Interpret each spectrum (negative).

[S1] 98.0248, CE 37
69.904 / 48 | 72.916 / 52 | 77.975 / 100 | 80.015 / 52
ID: Composition C4H4NO2-; not identified further. Much of the strong signal is not assigned to this ion. Observed at 195 s.

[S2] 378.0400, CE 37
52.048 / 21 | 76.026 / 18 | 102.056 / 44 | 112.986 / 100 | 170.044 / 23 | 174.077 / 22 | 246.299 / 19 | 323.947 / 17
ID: Not annotated. Observed at 160 s.

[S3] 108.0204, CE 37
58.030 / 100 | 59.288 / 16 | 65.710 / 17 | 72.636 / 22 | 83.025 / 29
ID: Composition C4H2N3O-; not identified further. This scan alone may not settle the call. Much of the strong signal is not assigned to this ion. Observed at 188 s.

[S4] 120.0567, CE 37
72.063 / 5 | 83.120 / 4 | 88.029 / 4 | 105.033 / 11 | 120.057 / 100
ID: Ion C6H6N3-, likely [M-H]- of C6H7N3; structure open. Observed at 174 s.

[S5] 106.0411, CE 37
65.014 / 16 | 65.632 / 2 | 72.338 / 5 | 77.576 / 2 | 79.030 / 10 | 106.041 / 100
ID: Ion C5H4N3-, likely [M-H]- of C5H5N3; structure open. Observed at 158 s.
Peak formulas, by exact mass: 106.041 C5H4N3- precursor | 79.030 C4H3N2- loss of HCN | 65.014 C3HN2- loss of C2H3N

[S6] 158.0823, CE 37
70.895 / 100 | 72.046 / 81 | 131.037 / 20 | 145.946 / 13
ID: Tentative composition C7H12NO3-. Observed at 197 s.

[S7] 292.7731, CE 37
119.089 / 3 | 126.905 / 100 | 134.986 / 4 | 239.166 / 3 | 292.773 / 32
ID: Reads as inorganic or metal-containing ion. Observed at 176 s.

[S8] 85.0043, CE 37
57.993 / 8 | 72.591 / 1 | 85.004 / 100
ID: Composition C2HN2O2-; not identified further. This ion alone may not settle the call. Observed at 151 s.
Peak formulas, by exact mass: 85.004 C2HN2O2- precursor | 57.993 CNO2- loss of HCN

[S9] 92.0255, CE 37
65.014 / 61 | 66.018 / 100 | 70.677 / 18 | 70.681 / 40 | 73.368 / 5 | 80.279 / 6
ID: Ion C4H2N3-, likely [M-H]- of C4H3N3; structure open. Much of the strong signal is not assigned to this ion. Observed at 164 s.

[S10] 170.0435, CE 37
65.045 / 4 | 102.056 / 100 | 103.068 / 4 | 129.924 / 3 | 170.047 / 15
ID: Tentative composition C5H9NNaO4-. This ion alone may not settle the call. Observed at 169 s.
Peak formulas, by exact mass: 102.056 C4H8NO2- loss of CHNaO2

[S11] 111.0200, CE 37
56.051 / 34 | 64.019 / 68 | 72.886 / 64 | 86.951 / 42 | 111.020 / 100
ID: Composition C4H3N2O2-; not identified further. Observed at 177 s.

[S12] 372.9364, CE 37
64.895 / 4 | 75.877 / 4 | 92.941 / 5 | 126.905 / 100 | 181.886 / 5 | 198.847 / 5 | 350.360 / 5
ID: Reads as inorganic or metal-containing ion. Observed at 178 s.

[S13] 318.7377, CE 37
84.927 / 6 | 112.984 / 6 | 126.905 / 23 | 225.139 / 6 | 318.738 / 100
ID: Reads as inorganic or metal-containing ion. Observed at 202 s.

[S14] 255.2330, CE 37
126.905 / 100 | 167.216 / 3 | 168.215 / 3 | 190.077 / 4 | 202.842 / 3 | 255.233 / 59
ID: Composition C16H31O2-; not identified further. Much of the strong signal is not assigned to this ion. Observed at 154 s.

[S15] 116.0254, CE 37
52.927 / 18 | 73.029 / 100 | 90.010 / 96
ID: Composition C6H2N3-; not identified further. This scan alone may not settle the call. Much of the strong signal is not assigned to this ion. Observed at 184 s.

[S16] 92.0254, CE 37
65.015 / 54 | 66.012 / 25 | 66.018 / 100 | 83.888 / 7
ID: Ion C4H2N3-, likely [M-H]- of C4H3N3; structure open. Much of the strong signal is not assigned to this ion. Observed at 189 s.

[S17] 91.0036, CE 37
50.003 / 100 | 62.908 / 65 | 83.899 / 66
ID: Tentative composition C2H3O4-. Observed at 184 s.

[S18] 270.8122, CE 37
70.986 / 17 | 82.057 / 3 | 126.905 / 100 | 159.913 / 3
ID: Reads as inorganic or metal-containing ion. Observed at 178 s.

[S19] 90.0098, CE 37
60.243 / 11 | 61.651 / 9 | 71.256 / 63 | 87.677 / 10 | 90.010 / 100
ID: Composition C4N3-; not identified further. This ion alone may not settle the call. Observed at 179 s.

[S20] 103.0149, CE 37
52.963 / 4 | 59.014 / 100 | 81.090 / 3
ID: Ion C2H3N2O3-, likely [M-H]- of C2H4N2O3; structure open. The spectrum may be mixed. Observed at 152 s.

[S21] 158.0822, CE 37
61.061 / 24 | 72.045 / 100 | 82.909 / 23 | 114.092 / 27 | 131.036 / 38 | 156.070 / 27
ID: Tentative composition C7H12NO3-. Observed at 172 s.
Peak formulas, by exact mass: 114.092 C6H12NO- loss of CO2 | 72.045 C3H6NO- loss of C4H6O2

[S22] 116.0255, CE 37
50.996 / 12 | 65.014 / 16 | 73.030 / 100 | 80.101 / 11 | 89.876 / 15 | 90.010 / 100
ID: Tentative composition C6H2N3-. Much of the strong signal is not assigned to this ion. Observed at 159 s.

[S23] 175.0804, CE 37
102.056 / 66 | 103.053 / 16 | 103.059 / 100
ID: Ion C8H15O2S-, likely [M-H]- of C8H16O2S; structure open. Observed at 176 s.
Peak formulas, by exact mass: 103.059 C5H11S- loss of C3H4O2
Possible structures for C8H16O2S [M-H]- (probability): 0.18 3-(3-methylbutylsulfanyl)propanoic acid, CC(C)CCSCCC(=O)O | 0.15 3-pentylsulfanylpropanoic acid, CCCCCSCCC(=O)O | 0.67 not listed

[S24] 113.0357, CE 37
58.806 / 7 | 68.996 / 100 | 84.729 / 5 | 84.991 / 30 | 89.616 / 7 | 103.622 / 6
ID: Ion C4H5N2O2-, likely [M-H]- of C4H6N2O2; structure open. Much of the strong signal is not assigned to this ion. The spectrum may be mixed. Observed at 188 s.

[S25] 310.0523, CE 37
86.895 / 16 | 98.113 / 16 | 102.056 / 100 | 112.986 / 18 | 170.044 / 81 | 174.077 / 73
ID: Ranked ion formulas (unconfirmed): C8H12N3O10- 0.15. Observed at 179 s.

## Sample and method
Source: Mus musculus
Instrument: Thermo Q Exactive Plus Orbitrap
Preparation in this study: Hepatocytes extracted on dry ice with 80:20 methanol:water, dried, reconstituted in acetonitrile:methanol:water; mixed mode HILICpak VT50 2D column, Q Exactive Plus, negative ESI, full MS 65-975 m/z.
Material: primary hepatocytes
Genotype: GLS2 knockout
Time: 60 min after glutamine
Treatment: 5 mM glutamine resupply after glutamine-free medium
This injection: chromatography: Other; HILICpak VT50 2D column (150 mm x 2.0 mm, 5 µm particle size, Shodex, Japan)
Study: GLS2KO vs WT mouse hepatocytes
